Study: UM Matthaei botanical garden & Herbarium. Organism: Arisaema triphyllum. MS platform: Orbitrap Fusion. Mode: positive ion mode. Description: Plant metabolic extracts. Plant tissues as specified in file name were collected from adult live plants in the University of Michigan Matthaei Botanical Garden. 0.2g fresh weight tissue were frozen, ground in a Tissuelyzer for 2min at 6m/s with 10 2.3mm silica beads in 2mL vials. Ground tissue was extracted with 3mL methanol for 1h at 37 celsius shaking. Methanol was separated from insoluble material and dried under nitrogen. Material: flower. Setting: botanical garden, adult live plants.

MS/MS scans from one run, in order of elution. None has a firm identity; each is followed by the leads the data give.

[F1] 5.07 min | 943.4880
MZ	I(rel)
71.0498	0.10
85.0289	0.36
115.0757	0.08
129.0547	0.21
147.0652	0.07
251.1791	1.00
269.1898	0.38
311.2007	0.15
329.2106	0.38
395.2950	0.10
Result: Ion C47H75O19+, likely [M+H]+ of C47H74O19; structure open. Likely class: Steroids and steroid derivatives. Estimated probability 0.83.
Assigned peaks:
71.0498: C4H7O+
85.0289: C4H5O2+
115.0757: C6H11O2+
147.0652: C6H11O4+
311.2007: C21H27O2+
329.2106: C21H29O3+
395.2950: C27H39O2+

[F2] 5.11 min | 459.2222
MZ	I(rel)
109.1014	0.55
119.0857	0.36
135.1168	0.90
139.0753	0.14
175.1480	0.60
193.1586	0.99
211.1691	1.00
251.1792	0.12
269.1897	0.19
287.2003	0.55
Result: [M+H]+ of C22H34O10; a weak lead is CC1=CC(=O)CC(C)(C)C1CCC(C)OC1OC(COC(=O)CC(=O)O)C(O)C(O)C1O or something close to it. Likely class: Fatty Acyls. Estimated probability 0.69.
Assigned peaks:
109.1014: C8H13+
119.0857: C9H11+
135.1168: C10H15+
139.0753: C8H11O2+
175.1480: C13H19+
193.1586: C13H21O+
211.1691: C13H23O2+
Possible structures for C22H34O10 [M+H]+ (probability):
CC1=CC(=O)CC(C)(C)C1CCC(C)OC1OC(COC(=O)CC(=O)O)C(O)C(O)C1O, p=69%
something else, p=31%

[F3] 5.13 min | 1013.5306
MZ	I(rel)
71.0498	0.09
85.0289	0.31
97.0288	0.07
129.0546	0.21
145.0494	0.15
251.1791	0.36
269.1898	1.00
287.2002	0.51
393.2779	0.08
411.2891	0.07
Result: [M+H-H2O]+ of C51H82O21; a weak lead is CC1CCC2(OC1)OC1CC3C4CC=C5CC(OC6OC(CO)C(OC7OC(CO)C(O)C(O)C7OC7OC(C)C(O)C(O)C7O)C(O)C6OC6OC(C)C(O)C(O)C6O)CCC5(C)C4CCC3(C)C1C2C or something close to it. Likely class: Steroids and steroid derivatives. Estimated probability 0.50.
Assigned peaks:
71.0498: C4H7O+
85.0289: C4H5O2+
97.0288: C5H5O2+
393.2779: C27H37O2+
411.2891: C27H39O3+

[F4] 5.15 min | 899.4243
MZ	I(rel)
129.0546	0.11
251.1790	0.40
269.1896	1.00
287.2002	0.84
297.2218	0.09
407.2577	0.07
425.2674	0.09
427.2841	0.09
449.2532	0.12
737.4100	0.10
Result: Tentative composition C44H67O19+. Estimated probability 0.82.
Assigned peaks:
297.2218: C21H29O+
407.2577: C27H35O3+
425.2674: C27H37O4+
427.2841: C27H39O4+
449.2532: C25H37O7+
737.4100: C39H61O13+

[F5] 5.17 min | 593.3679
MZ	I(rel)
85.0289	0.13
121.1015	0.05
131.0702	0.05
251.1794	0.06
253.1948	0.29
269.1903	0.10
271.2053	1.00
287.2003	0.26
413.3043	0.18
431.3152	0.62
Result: Ion C33H53O9+, likely [M+H]+ of C33H52O9; structure open. Likely class: Steroids and steroid derivatives. Estimated probability 0.92.
Assigned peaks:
85.0289: C4H5O2+
121.1015: C9H13+
131.0702: C6H11O3+
253.1948: C19H25+
271.2053: C19H27O+
413.3043: C27H41O3+
431.3152: C27H43O4+
Possible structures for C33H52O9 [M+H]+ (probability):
nuatigenin 3-glucopyranoside, CC1C2C(CC3C4CC=C5CC(OC6OC(CO)C(O)C(O)C6O)CCC5(C)C4CCC32C)OC12CCC(C)(CO)O2, p=7%
CC1C2C(CC3C4CC=C5CC(O)CCC5(C)C4CCC32C)OC12CCC(C)(COC1OC(CO)C(O)C(O)C1O)O2, p=3%
something else, p=90%

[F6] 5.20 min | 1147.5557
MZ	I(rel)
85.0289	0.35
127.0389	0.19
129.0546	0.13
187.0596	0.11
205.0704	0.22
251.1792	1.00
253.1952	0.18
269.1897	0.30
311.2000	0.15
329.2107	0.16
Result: Tentative composition C55H87O25+. This ion alone may not settle the call. Estimated probability 0.75.
Assigned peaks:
85.0289: C4H5O2+
187.0596: C8H11O5+
205.0704: C8H13O6+
253.1952: C19H25+
311.2000: C21H27O2+
329.2107: C21H29O3+

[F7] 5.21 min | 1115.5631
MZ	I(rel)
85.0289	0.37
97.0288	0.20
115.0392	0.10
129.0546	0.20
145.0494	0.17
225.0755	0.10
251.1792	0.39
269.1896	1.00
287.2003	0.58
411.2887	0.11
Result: Tentative composition C55H87O23+. This ion alone may not settle the call. Estimated probability 0.89.
Assigned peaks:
85.0289: C4H5O2+
97.0288: C5H5O2+
115.0392: C5H7O3+
225.0755: C11H13O5+
411.2887: C27H39O3+

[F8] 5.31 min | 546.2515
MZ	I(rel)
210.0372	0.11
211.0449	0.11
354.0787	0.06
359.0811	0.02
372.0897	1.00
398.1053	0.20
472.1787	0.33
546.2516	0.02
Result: Tentative composition C23H41NNaO12+. This ion alone may not settle the call. Estimated probability 0.57.
Assigned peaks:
210.0372: C7H9NNaO5+
211.0449: C6H11O8+
372.0897: C13H19NNaO10+
472.1787: C19H31NNaO11+ loss of C4H10O
546.2516: C23H41NNaO12+ precursor
